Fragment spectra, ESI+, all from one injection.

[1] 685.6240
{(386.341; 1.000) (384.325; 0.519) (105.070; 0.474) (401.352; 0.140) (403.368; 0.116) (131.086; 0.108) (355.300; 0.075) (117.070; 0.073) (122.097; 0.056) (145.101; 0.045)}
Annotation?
Best ion formula, uncertain: C44H81N2O3+. Retention 1325 s.

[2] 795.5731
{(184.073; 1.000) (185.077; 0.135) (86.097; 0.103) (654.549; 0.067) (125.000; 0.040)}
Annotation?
Best ion formula, uncertain: C45H81NO8P+. What was isolated is the M+1 isotope of that ion. Retention 1196 s.

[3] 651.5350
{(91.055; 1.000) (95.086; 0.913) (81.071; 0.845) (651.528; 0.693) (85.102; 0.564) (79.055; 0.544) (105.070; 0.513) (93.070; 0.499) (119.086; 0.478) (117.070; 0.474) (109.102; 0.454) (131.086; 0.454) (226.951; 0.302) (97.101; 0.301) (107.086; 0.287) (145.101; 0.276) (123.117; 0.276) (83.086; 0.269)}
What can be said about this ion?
Candidate ion formulas, none certain: C43H71O4+ 0.72. Top candidate: [M+H]+ of C43H70O4. If C43H71O4+: fragments: 131.086 C10H11+, 123.117 C9H15+, 119.086 C9H11+, 117.070 C9H9+, 109.102 C8H13+, 107.086 C8H11+, 105.070 C8H9+, 97.101 C7H13+, 95.086 C7H11+, 93.070 C7H9+, 91.055 C7H7+, 85.102 C6H13+, 83.086 C6H11+, 81.071 C6H9+, 79.055 C6H7+. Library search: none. Retention 1257 s.

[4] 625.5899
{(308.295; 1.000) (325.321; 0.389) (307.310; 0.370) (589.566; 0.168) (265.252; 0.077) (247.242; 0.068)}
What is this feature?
Composition C38H77N2O4+; not identified further. Retention 1189 s.

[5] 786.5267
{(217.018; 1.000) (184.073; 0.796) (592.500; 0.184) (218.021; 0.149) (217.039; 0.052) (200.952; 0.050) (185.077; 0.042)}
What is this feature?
Best ion formula, uncertain: C42H77NO10P+. Retention 1394 s.

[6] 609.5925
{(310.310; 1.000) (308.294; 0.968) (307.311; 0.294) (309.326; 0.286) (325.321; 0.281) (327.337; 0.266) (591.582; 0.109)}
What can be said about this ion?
Composition C38H77N2O3+; not identified further. Retention 1180 s.

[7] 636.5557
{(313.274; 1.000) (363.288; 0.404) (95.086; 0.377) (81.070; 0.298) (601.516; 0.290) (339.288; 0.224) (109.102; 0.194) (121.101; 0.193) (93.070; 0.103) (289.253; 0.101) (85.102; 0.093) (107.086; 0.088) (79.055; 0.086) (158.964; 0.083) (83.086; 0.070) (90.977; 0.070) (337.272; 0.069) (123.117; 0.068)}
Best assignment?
Composition C39H74NO5+; not identified further. Retention 1322 s.

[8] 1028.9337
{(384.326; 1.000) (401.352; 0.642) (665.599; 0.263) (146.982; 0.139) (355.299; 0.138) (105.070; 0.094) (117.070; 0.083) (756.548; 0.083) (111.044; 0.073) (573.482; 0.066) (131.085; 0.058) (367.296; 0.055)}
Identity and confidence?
Small ions: 131.085 C10H11+, 117.070 C9H9+, 111.044 C6H7O2+, 105.070 C8H9+. Formula: undetermined. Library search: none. Retention 1161 s.

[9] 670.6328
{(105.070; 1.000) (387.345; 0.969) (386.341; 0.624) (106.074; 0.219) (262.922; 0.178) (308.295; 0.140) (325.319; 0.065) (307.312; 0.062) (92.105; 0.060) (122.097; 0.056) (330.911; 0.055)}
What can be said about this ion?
Best ion formula, uncertain: C44H81N2O2+. What was isolated is the M+1 isotope of that ion. Retention 1441 s.

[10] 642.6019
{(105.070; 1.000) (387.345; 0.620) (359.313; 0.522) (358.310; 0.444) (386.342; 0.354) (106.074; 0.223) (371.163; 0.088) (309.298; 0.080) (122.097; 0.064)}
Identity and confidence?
Small ions: 122.097 C8H12N+, 105.070 C8H9+. Formula: undetermined. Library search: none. Retention 1359 s.

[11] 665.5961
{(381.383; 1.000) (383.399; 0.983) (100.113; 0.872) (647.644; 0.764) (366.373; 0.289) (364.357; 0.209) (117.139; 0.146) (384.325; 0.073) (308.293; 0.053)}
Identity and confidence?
Small ions: 117.139 C6H17N2+, 100.113 C6H14N+. Formula: undetermined. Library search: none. Retention 1295 s.

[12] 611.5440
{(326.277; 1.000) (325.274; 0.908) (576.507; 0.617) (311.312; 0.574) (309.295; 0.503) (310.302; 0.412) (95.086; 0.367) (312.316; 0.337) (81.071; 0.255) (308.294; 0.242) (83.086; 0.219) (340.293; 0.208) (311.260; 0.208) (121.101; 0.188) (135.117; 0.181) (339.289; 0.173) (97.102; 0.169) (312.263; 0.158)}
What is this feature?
Small ions: 135.117 C10H15+, 121.101 C9H13+, 97.102 C7H13+, 95.086 C7H11+, 83.086 C6H11+, 81.071 C6H9+. Formula: undetermined. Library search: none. Retention 1240 s.

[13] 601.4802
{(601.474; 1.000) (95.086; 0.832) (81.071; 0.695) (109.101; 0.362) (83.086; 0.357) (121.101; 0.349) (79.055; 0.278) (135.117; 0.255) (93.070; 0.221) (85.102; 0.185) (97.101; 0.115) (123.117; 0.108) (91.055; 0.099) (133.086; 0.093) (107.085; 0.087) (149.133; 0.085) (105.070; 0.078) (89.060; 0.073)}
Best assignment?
Small ions: 149.133 C11H17+, 133.086 C6H13O3+, 123.117 C9H15+, 121.101 C9H13+, 109.101 C8H13+, 107.085 C8H11+, 105.070 C8H9+, 97.101 C7H13+, 95.086 C7H11+, 93.070 C7H9+, 91.055 C7H7+, 89.060 C4H9O2+, 85.102 C6H13+, 83.086 C6H11+, 81.071 C6H9+, 79.055 C6H7+. Candidate ion formulas, none certain: C36H66NaO5+ 0.16. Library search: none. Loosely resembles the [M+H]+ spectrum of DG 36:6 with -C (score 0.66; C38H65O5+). Retention 1201 s.

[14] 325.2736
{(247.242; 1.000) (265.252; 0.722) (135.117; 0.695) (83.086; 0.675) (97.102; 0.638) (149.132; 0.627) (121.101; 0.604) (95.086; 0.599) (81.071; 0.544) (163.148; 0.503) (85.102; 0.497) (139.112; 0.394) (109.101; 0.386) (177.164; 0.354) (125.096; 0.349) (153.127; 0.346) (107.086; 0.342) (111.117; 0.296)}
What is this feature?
Composition C20H37O3+; not identified further. Retention 1276 s.
Fragment ions: 177.164 C13H21+ loss of C7H16O3 | 163.148 C12H19+ loss of C8H18O3 | 153.127 C10H17O+ loss of C10H20O2 | 149.132 C11H17+ loss of C9H20O3 | 139.112 C9H15O+ loss of C11H22O2 | 135.117 C10H15+ loss of C10H22O3 | 125.096 C8H13O+ | 121.101 C9H13+ | 111.117 C8H15+ | 109.101 C8H13+ | 107.086 C8H11+ | 97.102 C7H13+ | 95.086 C7H11+ | 85.102 C6H13+ | 83.086 C6H11+ | 81.071 C6H9+
Ranked candidates for C20H38O4 [M+H-H2O]+: acetyl (12R)-12-hydroxyoctadecanoate, CCCCCCC(O)CCCCCCCCCCC(=O)OC(C)=O 8% | 12-acetyloxyoctadecanoic acid, CCCCCCC(CCCCCCCCCCC(=O)O)OC(C)=O 6% | 9-acetyloxyoctadecanoic acid, CCCCCCCCCC(CCCCCCCC(=O)O)OC(C)=O 4% | not listed 82%

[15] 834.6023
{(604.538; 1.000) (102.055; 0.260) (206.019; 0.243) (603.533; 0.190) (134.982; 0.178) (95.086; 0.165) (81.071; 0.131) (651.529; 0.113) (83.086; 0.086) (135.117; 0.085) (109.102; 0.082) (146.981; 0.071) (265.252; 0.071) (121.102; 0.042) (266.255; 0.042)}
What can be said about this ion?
Small ions: 135.117 C10H15+, 109.102 C8H13+, 102.055 C4H8NO2+, 95.086 C7H11+, 83.086 C6H11+, 81.071 C6H9+. Formula: undetermined. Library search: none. Retention 1264 s.

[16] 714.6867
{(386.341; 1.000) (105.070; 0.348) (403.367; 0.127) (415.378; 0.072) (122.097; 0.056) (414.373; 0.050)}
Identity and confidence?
Small ions: 122.097 C8H12N+, 105.070 C8H9+. Formula: undetermined. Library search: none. Retention 1453 s.

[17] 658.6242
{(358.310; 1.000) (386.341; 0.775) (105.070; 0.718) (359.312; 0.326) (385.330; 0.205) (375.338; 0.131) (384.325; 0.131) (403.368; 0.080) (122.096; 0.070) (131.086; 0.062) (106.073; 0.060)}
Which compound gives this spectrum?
Small ions: 131.086 C10H11+, 105.070 C8H9+. Formula: undetermined. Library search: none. Retention 1353 s.

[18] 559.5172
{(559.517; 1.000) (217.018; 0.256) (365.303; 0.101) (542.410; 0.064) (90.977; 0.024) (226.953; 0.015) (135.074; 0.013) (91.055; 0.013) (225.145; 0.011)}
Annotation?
Composition C34H68N2NaO2+; not identified further. This ion alone may not settle the call. Retention 1314 s.

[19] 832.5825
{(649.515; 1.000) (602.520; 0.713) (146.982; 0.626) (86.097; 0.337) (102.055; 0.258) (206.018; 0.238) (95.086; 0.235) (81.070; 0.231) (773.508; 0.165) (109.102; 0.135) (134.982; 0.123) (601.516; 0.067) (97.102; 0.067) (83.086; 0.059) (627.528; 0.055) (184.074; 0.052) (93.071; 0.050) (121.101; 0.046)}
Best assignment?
Small ions: 109.102 C8H13+, 102.055 C4H8NO2+, 97.102 C7H13+, 95.086 C7H11+, 86.097 C5H12N+, 83.086 C6H11+, 81.070 C6H9+. Formula: undetermined. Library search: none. Retention 1170 s.

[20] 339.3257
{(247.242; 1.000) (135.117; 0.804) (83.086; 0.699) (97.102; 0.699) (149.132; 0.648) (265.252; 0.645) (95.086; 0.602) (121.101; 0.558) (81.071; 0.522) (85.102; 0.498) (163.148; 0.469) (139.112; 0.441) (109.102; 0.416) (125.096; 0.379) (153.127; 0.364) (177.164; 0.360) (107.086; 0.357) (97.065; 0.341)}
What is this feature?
Composition C22H43O2+; not identified further. Class: Fatty Acyls. Retention 1451 s.
Fragment ions: 177.164 C13H21+ loss of C9H22O2 | 163.148 C12H19+ loss of C10H24O2 | 153.127 C10H17O+ loss of C12H26O | 149.132 C11H17+ loss of C11H26O2 | 139.112 C9H15O+ | 135.117 C10H15+ | 125.096 C8H13O+ | 121.101 C9H13+ | 109.102 C8H13+ | 107.086 C8H11+ | 97.102 C7H13+ | 97.065 C6H9O+ | 95.086 C7H11+ | 85.102 C6H13+ | 83.086 C6H11+ | 81.071 C6H9+

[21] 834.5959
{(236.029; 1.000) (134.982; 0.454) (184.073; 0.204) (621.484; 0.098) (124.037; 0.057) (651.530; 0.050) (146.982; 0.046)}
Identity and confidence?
Composition C48H85NO8P+; not identified further. Retention 1166 s.

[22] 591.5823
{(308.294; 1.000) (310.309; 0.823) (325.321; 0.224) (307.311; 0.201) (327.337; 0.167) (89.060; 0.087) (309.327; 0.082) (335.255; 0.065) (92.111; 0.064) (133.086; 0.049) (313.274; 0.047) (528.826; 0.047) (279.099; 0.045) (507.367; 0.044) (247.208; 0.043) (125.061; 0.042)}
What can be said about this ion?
Best ion formula, uncertain: C38H75N2O2+. This ion alone may not settle the call. Retention 1314 s.

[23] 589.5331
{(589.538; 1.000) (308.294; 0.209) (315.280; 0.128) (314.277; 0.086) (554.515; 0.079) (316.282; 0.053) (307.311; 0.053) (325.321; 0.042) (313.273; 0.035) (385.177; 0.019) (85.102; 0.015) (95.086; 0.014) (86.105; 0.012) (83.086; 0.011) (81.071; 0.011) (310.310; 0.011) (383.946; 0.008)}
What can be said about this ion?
Small ions: 95.086 C7H11+, 85.102 C6H13+, 83.086 C6H11+, 81.071 C6H9+. Formula: undetermined. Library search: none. Retention 1396 s.

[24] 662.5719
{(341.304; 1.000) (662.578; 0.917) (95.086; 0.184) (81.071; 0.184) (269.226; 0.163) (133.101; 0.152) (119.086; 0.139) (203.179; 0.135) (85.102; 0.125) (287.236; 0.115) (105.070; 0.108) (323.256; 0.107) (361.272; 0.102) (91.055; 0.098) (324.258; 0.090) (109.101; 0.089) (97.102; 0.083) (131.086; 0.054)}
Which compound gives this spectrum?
Small ions: 133.101 C10H13+, 131.086 C10H11+, 119.086 C9H11+, 109.101 C8H13+, 105.070 C8H9+, 97.102 C7H13+, 95.086 C7H11+, 91.055 C7H7+, 85.102 C6H13+, 81.071 C6H9+. Formula: undetermined. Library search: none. Retention 1401 s.

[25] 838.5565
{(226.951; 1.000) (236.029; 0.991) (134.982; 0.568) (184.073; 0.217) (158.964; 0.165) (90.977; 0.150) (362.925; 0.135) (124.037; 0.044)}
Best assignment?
Best ion formula, uncertain: C44H82NNaO10P+. Retention 1324 s.
Fragment ions: 134.982 CH5NaO4P+ | 124.037 C4H7NNaO2+

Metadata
Organism: Homo sapiens
Mass spectrometer: Exactive (Thermo Scientific)
Sample: material: hepatoma cells; extract: chloroform/methanol; treatment: palmitate; strain: HepG2
Study: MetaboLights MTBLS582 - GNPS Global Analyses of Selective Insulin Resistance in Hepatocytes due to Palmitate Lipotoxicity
